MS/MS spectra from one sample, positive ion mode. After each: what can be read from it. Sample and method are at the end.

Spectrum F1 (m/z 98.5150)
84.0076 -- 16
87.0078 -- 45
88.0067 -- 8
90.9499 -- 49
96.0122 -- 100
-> No formula scored well. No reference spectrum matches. It comes off at 0.2 min.

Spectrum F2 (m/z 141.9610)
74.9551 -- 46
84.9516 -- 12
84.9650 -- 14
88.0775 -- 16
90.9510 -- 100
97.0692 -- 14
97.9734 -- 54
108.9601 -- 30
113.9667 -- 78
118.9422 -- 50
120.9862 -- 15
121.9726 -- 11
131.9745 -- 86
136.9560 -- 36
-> Reads as inorganic or metal-containing ion. (p = 0.80). It comes off at 0.8 min.

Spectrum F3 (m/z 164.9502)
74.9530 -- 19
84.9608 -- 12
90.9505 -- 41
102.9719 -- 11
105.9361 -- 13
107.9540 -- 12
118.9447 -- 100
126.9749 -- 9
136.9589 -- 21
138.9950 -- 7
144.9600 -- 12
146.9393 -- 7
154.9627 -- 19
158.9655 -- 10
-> Precursor loses CH2O2 to 118.9447, C2H2O3 to 90.9505. No formula scored well. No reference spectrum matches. It comes off at 2.0 min.

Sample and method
Mass spectrometer: maXis
Material: sulfamethazine, sulfadimethoxine, sulfachloropyridazine, coumarin-314, sulfamethizole, amitriptyline
Run type: standard
Data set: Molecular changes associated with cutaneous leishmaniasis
